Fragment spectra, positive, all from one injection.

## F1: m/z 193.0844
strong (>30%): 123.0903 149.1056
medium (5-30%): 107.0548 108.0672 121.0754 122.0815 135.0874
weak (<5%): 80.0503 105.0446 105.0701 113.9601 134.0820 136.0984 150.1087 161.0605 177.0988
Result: Tentative composition C11H13O3+. May be an in-source fragment. Some main peaks are unassigned, so the spectrum may be mixed. Retention time: 2.6 min.

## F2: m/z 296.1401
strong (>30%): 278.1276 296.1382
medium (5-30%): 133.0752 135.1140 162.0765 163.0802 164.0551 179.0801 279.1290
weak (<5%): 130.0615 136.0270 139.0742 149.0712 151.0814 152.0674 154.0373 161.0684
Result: Likely formula C17H17N3O2 ([M+H]+, ion C17H18N3O2+). Confidence 0.85. Retention time: 2.0 min.
Peaks: 296.1382 precursor; 278.1276 C17H16N3O+ (loss of H2O); 179.0801 C9H11N2O2+ (loss of C8H7N); 149.0712 C8H9N2O+ (loss of C9H9NO); 133.0752 C8H9N2+ (loss of C9H9NO2); 130.0615 C4H8N3O2+ (loss of C13H10)

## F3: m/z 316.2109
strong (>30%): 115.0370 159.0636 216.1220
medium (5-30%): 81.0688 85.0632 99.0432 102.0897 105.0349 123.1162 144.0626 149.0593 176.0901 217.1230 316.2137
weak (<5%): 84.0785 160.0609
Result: Tentatively COC(=O)CCC(=O)OCCN1C(C)(C)CC(O)CC1(C)C (C16H29NO5, [M+H]+). Confidence 0.50. Retention time: 1.5 min.
Peaks: 316.2137 precursor; 216.1220 C10H18NO4+ (loss of C6H12O); 176.0901 C7H14NO4+ (loss of C9H16O); 159.0636 C7H11O4+ (loss of C9H19NO); 149.0593 C9H9O2+ (loss of C7H21NO3); 123.1162 C9H15+ (loss of C7H15NO5); 99.0432 C5H7O2+; 81.0688 C6H9+
Candidates for C16H29NO5 [M+H]+, with the chance of each: COC(=O)CCC(=O)OCCN1C(C)(C)CC(O)CC1(C)C: 50%; C=C(CC(=O)OC)OOCCN1C(C)(C)CC(O)CC1(C)C: 6%; COC(=O)CCC(=O)OCCN1C(C)(C)CCC(O)C1(C)C: 3%; not listed: 41%

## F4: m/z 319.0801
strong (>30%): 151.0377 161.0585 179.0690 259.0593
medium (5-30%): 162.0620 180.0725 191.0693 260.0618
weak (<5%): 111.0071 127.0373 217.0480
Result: Tentatively Octoketide 4b, Cc1cc(O)cc2c1C(=O)CC(O)(Cc1cc(=O)cc(O)o1)O2 or a related isomer (C16H14O7, [M+H]+). Confidence 0.58. Retention time: 2.9 min.
Peaks: 259.0593 C14H11O5+ (loss of C2H4O2); 191.0693 C11H11O3+ (loss of C5H4O4); 179.0690 C10H11O3+ (loss of C6H4O4); 161.0585 C10H9O2+ (loss of C6H6O5); 151.0377 C8H7O3+ (loss of C8H8O4); 111.0071 C5H3O3+
Candidates for C16H14O7 [M+H]+, with the chance of each: Octoketide 4b, Cc1cc(O)cc2c1C(=O)CC(O)(Cc1cc(=O)cc(O)o1)O2: 47%; Cc1cc(O)cc2oc(CC(=O)CC(=O)CC(=O)O)cc(=O)c12: 22%; CC1(O)CC(=O)c2c(Cc3cc(O)cc(=O)o3)cc(O)cc2O1: 6%; not listed: 25%

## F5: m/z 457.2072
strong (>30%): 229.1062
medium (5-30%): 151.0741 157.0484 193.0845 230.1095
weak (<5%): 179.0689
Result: Likely formula C11H16O5 ([2M+H]+, ion C22H33O10+). This ion alone may not settle the call. Confidence 0.86. Retention time: 2.5 min.
Peaks: 229.1062 C11H17O5+; 193.0845 C11H13O3+; 157.0484 C7H9O4+; 151.0741 C9H11O2+

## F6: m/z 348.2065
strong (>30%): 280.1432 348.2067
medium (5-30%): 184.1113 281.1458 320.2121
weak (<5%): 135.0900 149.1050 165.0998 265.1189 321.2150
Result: Mass differences fit CO to 320.2121, C5H8 to 280.1432. No confident formula. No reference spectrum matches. Retention time: 2.9 min.

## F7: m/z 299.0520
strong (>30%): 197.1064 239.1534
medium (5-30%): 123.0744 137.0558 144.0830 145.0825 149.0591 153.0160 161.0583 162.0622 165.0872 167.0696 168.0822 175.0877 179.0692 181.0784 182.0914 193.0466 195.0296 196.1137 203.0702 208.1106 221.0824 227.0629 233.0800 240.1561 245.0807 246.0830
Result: Tentative composition C14H12NaO6+. This ion alone may not settle the call. Some main peaks are unassigned, so the spectrum may be mixed. Retention time: 2.8 min.

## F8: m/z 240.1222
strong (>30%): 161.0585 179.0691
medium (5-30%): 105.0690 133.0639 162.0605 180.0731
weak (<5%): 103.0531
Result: Tentative composition C12H18NO4+. Confidence 0.78. Retention time: 2.2 min.
Peaks: 179.0691 C10H11O3+ (loss of C2H7NO); 161.0585 C10H9O2+ (loss of C2H9NO2); 133.0639 C9H9O+ (loss of C3H9NO3); 105.0690 C8H9+ (loss of C4H9NO4)

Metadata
Sample origin: Penicillium janczewskii
Acquired on: impact HD
Preparation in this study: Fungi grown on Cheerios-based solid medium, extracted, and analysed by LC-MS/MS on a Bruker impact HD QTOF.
Medium: Cheerios-based medium
Material: fungal culture extract
Title: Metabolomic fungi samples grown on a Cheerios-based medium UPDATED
Keywords: Metabolomic, fungi, Microbes, Cheerios
MassIVE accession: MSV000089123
